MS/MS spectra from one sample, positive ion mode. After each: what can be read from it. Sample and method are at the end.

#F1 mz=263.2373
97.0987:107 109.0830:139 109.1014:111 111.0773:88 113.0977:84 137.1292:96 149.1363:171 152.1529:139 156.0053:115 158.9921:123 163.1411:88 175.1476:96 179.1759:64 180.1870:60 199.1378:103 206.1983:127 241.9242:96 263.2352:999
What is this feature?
Composition C18H31O+; not identified further. This scan alone may not settle the call. Retention time: 336 s.

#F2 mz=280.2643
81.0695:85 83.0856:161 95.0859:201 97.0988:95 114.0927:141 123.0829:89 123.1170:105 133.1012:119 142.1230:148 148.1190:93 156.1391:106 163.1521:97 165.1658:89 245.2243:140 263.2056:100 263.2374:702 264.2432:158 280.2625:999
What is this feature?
A weak lead: FA 18:2 amide, C18H33NO, [M+H]+. Retention time: 343 s.
Peaks: 81.0695: C6H9+; 83.0856: C6H11+; 95.0859: C7H11+; 114.0927: C6H12NO+; 123.1170: C9H15+; 133.1012: C10H13+; 142.1230: C8H16NO+; 156.1391: C9H18NO+; 245.2243: C18H29+ loss of H2O + NH3; 263.2374: C18H31O+ loss of NH3; 280.2625: precursor

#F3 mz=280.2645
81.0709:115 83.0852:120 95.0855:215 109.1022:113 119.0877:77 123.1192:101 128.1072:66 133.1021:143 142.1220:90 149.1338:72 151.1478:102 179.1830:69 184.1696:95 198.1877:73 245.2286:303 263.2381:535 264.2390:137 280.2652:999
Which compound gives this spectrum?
A weak lead: FA 18:2 amide, C18H33NO, [M+H]+. Retention time: 340 s.
Peaks: 81.0709: C6H9+; 83.0852: C6H11+; 95.0855: C7H11+; 109.1022: C8H13+; 128.1072: C7H14NO+; 133.1021: C10H13+; 142.1220: C8H16NO+; 149.1338: C11H17+; 151.1478: C11H19+; 184.1696: C11H22NO+ loss of C7H12; 263.2381: C18H31O+ loss of NH3; 280.2652: precursor

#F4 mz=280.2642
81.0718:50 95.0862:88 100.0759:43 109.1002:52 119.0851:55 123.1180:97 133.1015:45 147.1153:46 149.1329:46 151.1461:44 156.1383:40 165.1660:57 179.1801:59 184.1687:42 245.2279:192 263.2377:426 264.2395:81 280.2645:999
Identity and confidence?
A weak lead: FA 18:2 amide, C18H33NO, [M+H]+. Retention time: 335 s.
Peaks: 95.0862: C7H11+; 100.0759: C5H10NO+; 109.1002: C8H13+; 119.0851: C9H11+; 123.1180: C9H15+; 133.1015: C10H13+; 149.1329: C11H17+; 156.1383: C9H18NO+; 179.1801: C13H23+; 184.1687: C11H22NO+ loss of C7H12; 245.2279: C18H29+ loss of H2O + NH3; 263.2377: C18H31O+ loss of NH3; 280.2645: precursor

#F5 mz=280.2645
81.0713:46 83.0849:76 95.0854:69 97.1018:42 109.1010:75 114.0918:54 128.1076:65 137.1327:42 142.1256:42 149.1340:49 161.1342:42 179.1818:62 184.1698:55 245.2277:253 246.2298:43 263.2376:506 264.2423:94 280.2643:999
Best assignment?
Likely the lipid FA 18:2 amide (C18H33NO, [M+H]+). Retention time: 337 s.
Peaks: 83.0849: C6H11+; 95.0854: C7H11+; 97.1018: C7H13+; 109.1010: C8H13+; 114.0918: C6H12NO+; 128.1076: C7H14NO+; 137.1327: C10H17+; 184.1698: C11H22NO+ loss of C7H12; 245.2277: C18H29+ loss of H2O + NH3; 263.2376: C18H31O+ loss of NH3; 280.2643: precursor

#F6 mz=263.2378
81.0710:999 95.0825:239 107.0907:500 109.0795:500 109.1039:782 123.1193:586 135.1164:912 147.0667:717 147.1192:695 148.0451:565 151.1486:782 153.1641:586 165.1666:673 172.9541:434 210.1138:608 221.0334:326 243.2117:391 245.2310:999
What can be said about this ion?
Small ions: 153.1641 C11H21+, 151.1486 C11H19+, 81.0710 C6H9+. Retention time: 339 s.

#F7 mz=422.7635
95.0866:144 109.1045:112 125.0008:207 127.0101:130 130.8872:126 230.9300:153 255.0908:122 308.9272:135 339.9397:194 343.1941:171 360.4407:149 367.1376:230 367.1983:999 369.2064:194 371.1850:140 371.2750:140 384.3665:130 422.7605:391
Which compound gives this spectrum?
Small ions: 95.0866 C7H11+. Retention time: 331 s.

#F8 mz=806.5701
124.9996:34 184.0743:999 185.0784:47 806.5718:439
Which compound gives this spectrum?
Likely the lipid PC 38:6 (C46H80NO8P, [M+H]+). Retention time: 327 s.

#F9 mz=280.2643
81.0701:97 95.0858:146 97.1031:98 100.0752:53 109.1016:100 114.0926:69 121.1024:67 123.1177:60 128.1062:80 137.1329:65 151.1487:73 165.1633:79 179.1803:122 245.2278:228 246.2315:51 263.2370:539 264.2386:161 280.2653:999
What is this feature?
A weak lead: FA 18:2 amide, C18H33NO, [M+H]+. Retention time: 341 s.
Peaks: 81.0701: C6H9+; 95.0858: C7H11+; 100.0752: C5H10NO+; 109.1016: C8H13+; 114.0926: C6H12NO+; 121.1024: C9H13+; 123.1177: C9H15+; 128.1062: C7H14NO+; 137.1329: C10H17+; 151.1487: C11H19+; 165.1633: C12H21+; 179.1803: C13H23+; 245.2278: C18H29+ loss of H2O + NH3; 263.2370: C18H31O+ loss of NH3; 280.2653: precursor

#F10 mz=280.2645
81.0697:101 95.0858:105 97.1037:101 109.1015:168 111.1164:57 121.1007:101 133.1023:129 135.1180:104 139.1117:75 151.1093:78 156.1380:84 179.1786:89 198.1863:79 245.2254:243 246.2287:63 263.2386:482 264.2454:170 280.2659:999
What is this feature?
Likely the lipid FA 18:2 amide (C18H33NO, [M+H]+). Retention time: 342 s.
Peaks: 81.0697: C6H9+; 95.0858: C7H11+; 109.1015: C8H13+; 111.1164: C8H15+; 121.1007: C9H13+; 133.1023: C10H13+; 135.1180: C10H15+; 139.1117: C9H15O+; 156.1380: C9H18NO+; 179.1786: C13H23+; 198.1863: C12H24NO+ loss of C6H10; 245.2254: C18H29+ loss of H2O + NH3; 263.2386: C18H31O+ loss of NH3; 280.2659: precursor

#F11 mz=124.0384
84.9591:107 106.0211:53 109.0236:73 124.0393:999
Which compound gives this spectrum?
Best ion formula, uncertain: C6H6NO2+. This scan alone may not settle the call. Retention time: 325 s.

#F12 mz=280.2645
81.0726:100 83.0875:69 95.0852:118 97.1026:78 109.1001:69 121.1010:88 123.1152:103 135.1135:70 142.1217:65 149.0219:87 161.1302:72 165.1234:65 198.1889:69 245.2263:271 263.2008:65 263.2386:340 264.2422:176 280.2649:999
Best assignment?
A weak lead: FA 18:2 amide, C18H33NO, [M+H]+. Retention time: 344 s.

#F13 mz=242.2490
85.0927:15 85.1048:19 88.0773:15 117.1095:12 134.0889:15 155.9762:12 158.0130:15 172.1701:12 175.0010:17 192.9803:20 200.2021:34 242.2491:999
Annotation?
Best ion formula, uncertain: C15H32NO+. This scan alone may not settle the call. Retention time: 320 s.

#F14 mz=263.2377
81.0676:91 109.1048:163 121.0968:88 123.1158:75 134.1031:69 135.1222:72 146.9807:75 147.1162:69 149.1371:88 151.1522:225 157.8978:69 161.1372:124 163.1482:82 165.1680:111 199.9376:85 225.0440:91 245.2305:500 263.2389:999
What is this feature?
Composition C18H31O+; not identified further. Retention time: 338 s.

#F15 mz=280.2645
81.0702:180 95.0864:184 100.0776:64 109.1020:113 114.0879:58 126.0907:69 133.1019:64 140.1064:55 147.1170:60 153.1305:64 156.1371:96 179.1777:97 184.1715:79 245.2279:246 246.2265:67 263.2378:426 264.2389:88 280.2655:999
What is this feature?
Likely the lipid FA 18:2 amide (C18H33NO, [M+H]+). Retention time: 334 s.
Peaks: 81.0702: C6H9+; 95.0864: C7H11+; 109.1020: C8H13+; 126.0907: C7H12NO+; 133.1019: C10H13+; 140.1064: C8H14NO+; 147.1170: C11H15+; 156.1371: C9H18NO+; 245.2279: C18H29+ loss of H2O + NH3; 263.2378: C18H31O+ loss of NH3; 280.2655: precursor

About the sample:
Organism: Mus musculus
MS platform: Bruker impact HD (Q-TOF)
Preparation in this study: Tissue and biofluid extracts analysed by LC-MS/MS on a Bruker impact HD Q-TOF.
Sample metadata: time: embryonic day 17.5; treatment: poly(I:C) (maternal immune stimulation); material: serum
Study: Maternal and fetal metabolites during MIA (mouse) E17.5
Tags: Microbiome, pregnancy, fetomaternal
